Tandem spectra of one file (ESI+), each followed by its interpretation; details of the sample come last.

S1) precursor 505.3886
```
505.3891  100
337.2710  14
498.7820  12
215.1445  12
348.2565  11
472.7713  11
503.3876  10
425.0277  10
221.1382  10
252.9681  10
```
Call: Best ion formula, uncertain: C31H53O5+. This scan alone may not settle the call. RT = 586 s

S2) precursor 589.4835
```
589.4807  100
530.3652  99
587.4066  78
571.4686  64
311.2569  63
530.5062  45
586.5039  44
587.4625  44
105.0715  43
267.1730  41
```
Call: Best ion formula, uncertain: C35H66NaO5+. This ion alone may not settle the call. RT = 680 s

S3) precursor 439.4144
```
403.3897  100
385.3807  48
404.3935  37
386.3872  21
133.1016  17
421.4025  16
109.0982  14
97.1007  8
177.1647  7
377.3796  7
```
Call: Best ion formula, uncertain: C28H55O3+. (p = 0.81). RT = 633 s.
Peak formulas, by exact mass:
  m/z 421.4025 C28H53O2+ (H2O lost)
  m/z 403.3897 C28H51O+ (2 H2O lost)
  m/z 385.3807 C28H49+ (3 H2O lost)
  m/z 377.3796 C26H49O+ (C2H6O2 lost)
  m/z 177.1647 C13H21+
  m/z 133.1016 C10H13+
  m/z 97.1007 C7H13+

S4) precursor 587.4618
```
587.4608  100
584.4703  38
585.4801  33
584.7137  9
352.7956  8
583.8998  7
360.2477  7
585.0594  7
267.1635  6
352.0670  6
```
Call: Ion formula C35H64NaO5+; adduct and structure open. This ion alone may not settle the call. RT = 703 s

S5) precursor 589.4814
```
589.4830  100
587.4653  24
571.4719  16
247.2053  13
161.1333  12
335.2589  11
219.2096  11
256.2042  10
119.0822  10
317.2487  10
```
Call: Best ion formula, uncertain: C37H65O5+. (p = 0.57). RT = 585 s.
Peak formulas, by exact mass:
  m/z 589.4830 C37H65O5+ (precursor)
  m/z 571.4719 C37H63O4+ (H2O lost)
  m/z 335.2589 C21H35O3+
  m/z 317.2487 C21H33O2+
  m/z 247.2053 C17H27O+
  m/z 219.2096 C16H27+
  m/z 161.1333 C12H17+

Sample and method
Species: Cyanobacteria
Instrument: maXis
Study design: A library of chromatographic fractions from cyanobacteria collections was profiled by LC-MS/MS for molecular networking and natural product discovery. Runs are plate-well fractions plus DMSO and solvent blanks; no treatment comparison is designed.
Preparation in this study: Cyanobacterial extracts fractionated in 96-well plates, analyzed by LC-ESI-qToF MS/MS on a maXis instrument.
Method: LC-ESI-qToF MS/MS, maXis
Project: Cyanobacteria
